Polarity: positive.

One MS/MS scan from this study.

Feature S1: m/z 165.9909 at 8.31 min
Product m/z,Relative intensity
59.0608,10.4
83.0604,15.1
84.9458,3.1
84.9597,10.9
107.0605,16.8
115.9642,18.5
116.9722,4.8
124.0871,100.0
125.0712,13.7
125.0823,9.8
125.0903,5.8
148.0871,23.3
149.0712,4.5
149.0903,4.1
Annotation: Likely inorganic or metal-containing ion. This scan alone may not settle the call.
